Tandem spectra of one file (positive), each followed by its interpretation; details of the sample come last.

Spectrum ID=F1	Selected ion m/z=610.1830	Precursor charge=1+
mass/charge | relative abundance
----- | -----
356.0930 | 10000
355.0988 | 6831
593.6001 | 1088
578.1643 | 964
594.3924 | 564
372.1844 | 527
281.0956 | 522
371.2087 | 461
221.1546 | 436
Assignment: Reads as siloxane background ion. A better scan would help confirm this. Confidence 0.93. Elutes at 2160 s.

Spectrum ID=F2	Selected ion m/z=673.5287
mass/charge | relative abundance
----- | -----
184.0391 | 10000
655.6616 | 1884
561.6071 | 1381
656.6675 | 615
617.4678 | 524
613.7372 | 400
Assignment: A weak lead: SM 32:2;O2, C37H73N2O6P, [M+H]+. A better scan would help confirm this. Confidence 0.61. Elutes at 2298 s.
Peak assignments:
617.4678 C33H66N2O6P+ loss of C4H8
184.0391 C11H6NO2+

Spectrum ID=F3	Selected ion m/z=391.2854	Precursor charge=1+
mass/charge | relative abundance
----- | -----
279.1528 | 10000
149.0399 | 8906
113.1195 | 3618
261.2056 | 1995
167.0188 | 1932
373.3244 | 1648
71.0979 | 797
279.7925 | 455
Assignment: Best ion formula, uncertain: C24H39O4+. Some main peaks are unassigned, so the spectrum may be mixed. Elutes at 2506 s.

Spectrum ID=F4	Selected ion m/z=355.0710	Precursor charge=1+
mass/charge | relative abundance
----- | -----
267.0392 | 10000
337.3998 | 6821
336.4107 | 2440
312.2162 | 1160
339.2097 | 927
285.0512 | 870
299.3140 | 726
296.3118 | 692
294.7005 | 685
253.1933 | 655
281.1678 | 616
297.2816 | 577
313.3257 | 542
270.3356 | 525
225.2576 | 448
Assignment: Reads as siloxane background ion. A better scan would help confirm this. Confidence 0.93. Elutes at 2239 s.

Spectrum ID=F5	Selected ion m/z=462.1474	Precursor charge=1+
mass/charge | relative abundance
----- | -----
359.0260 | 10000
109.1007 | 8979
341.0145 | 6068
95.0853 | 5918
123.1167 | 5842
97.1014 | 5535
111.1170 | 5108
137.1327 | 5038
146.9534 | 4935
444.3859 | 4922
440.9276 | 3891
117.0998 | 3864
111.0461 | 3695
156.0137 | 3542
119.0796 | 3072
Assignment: Best ion formula, uncertain: C22H30ClNNaO4S+. A better scan would help confirm this. Confidence 0.67. Elutes at 2354 s.
Peak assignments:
146.9534 C4H2ClNOS+•
137.1327 C10H17+
123.1167 C9H15+
111.1170 C8H15+
109.1007 C8H13+
97.1014 C7H13+
95.0853 C7H11+

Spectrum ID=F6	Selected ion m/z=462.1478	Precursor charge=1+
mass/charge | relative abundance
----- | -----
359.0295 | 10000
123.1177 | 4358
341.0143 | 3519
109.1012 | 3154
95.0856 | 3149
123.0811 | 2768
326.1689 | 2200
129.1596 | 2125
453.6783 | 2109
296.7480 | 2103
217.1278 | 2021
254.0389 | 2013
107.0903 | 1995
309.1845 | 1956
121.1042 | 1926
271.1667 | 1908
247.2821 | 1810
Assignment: Likely formula C22H30ClNO4S ([M+Na]+, ion C22H30ClNNaO4S+). Elutes at 2052 s.

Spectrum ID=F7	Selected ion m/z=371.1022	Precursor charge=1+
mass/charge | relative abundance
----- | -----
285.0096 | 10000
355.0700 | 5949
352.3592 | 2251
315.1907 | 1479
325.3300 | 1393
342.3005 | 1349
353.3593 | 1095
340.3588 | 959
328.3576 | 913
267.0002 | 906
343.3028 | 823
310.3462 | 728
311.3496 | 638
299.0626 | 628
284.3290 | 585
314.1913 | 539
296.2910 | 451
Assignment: Reads as siloxane background ion. Confidence 0.95. Elutes at 2232 s.

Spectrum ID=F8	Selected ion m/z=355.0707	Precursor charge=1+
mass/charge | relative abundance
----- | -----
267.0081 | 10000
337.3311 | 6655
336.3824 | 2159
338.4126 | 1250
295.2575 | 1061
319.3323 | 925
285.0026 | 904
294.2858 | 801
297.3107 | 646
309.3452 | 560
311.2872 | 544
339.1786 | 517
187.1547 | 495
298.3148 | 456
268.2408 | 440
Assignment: Reads as siloxane background ion. A better scan would help confirm this. Confidence 0.93. Elutes at 2305 s.

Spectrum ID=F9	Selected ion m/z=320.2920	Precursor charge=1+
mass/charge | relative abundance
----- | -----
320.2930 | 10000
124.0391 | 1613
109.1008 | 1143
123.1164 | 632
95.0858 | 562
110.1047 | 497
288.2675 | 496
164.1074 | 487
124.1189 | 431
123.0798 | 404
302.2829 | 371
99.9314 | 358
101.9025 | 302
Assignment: Small ions: 109.1008 C8H13+, 95.0858 C7H11+. Elutes at 2096 s.

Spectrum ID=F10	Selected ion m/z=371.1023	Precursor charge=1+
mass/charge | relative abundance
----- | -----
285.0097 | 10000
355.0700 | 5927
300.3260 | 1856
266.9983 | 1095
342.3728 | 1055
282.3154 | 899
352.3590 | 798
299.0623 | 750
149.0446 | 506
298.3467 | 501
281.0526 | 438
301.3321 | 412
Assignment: Reads as siloxane background ion. A better scan would help confirm this. Confidence 0.93. Elutes at 2455 s.

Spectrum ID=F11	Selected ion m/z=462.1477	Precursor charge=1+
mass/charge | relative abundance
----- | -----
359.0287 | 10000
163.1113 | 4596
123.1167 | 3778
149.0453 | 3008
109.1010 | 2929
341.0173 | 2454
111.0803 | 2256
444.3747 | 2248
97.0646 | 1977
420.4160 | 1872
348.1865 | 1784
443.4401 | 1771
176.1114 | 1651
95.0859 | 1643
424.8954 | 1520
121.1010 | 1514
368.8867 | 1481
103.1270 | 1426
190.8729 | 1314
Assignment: Best ion formula, uncertain: C22H30ClNNaO4S+. Confidence 0.51. Elutes at 2489 s.
Peak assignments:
348.1865 C21H29ClO2+•
176.1114 C8H18NOS+
163.1113 C11H15O+
123.1167 C9H15+
121.1010 C9H13+
111.0803 C7H11O+
109.1010 C8H13+
97.0646 C6H9O+
95.0859 C7H11+
Ranked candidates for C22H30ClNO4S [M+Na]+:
Cc1cc(Cl)ccc1S(=O)(=O)NCC1C2CCC(CC2)C1C=CCCCC(=O)O (0.34)
none of these (0.66)

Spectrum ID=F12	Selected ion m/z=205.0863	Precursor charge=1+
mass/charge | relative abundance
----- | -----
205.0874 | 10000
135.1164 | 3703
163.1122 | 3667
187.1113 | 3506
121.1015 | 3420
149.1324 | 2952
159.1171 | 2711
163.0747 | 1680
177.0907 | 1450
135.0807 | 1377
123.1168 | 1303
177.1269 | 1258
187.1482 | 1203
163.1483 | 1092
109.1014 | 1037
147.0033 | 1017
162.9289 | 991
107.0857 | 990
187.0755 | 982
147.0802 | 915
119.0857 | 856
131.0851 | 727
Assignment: Composition C12H13O3+; not identified further. A better scan would help confirm this. Elutes at 2460 s.

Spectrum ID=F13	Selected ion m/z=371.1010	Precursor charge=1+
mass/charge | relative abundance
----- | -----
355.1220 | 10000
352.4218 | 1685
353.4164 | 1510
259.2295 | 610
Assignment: Reads as siloxane background ion. A better scan would help confirm this. Confidence 0.93. Elutes at 2150 s.

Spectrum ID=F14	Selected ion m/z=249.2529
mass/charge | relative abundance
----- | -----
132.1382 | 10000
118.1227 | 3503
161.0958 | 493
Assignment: Small ions: 132.1382 C7H18NO+, 118.1227 C6H16NO+. Elutes at 2147 s.

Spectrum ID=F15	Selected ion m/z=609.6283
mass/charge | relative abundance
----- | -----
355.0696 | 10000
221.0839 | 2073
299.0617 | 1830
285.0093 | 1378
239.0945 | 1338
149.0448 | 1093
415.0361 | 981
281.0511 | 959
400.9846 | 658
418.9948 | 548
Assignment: Reads as siloxane background ion. Confidence 0.95. Elutes at 2101 s.

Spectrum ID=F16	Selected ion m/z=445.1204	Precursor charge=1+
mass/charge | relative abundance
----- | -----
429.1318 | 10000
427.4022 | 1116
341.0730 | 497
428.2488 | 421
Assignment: Reads as siloxane background ion. A better scan would help confirm this. Confidence 0.93. Elutes at 2374 s.

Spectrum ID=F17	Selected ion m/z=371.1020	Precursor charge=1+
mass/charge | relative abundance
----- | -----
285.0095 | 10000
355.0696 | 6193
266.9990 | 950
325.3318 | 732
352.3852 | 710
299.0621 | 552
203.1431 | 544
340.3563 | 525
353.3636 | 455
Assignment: Reads as siloxane background ion. A better scan would help confirm this. Confidence 0.92. Elutes at 2296 s.

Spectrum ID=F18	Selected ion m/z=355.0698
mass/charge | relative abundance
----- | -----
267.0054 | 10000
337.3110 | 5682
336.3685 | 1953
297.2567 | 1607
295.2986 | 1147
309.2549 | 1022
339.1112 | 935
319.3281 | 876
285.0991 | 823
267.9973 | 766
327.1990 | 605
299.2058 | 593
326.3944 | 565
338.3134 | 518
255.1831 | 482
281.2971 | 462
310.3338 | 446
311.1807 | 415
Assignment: Reads as siloxane background ion. A better scan would help confirm this. Confidence 0.93. Elutes at 2124 s.

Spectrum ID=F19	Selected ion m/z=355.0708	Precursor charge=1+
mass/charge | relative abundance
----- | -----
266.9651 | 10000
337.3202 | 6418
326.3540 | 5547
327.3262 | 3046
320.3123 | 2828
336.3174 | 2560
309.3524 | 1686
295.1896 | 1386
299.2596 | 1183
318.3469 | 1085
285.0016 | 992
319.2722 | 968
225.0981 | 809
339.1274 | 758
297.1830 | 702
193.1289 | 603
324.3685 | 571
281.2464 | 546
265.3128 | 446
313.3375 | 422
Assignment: Reads as siloxane background ion. A better scan would help confirm this. Confidence 0.93. Elutes at 2055 s.

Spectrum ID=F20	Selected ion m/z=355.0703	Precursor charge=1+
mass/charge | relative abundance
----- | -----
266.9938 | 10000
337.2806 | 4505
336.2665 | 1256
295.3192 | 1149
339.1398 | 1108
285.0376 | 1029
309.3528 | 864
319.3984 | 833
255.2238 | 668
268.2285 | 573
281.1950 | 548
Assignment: Reads as siloxane background ion. A better scan would help confirm this. Confidence 0.93. Elutes at 2445 s.

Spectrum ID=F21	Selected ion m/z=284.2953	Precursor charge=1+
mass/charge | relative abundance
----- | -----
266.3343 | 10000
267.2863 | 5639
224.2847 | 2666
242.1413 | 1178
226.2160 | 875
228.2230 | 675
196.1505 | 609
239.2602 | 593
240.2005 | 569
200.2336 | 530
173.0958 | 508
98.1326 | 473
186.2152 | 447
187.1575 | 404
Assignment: Best ion formula, uncertain: C18H38NO+. Elutes at 2341 s.

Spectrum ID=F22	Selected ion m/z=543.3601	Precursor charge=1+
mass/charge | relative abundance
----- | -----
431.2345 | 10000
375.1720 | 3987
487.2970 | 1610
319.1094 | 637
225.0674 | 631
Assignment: Likely formula C33H51O4P ([M+H]+, ion C33H52O4P+). Confidence 0.90. Elutes at 2272 s.
Peak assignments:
487.2970 C29H44O4P+ loss of C4H8
431.2345 C25H36O4P+
375.1720 C21H28O4P+
319.1094 C17H20O4P+
225.0674 C11H14O3P+

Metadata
Organism: Homo sapiens
Mass spectrometer: LTQ Orbitrap Velos
Time: 12 h
Method: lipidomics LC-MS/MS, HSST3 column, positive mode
Treatment: mock infection (control)
Material: primary lung fibroblasts
Project: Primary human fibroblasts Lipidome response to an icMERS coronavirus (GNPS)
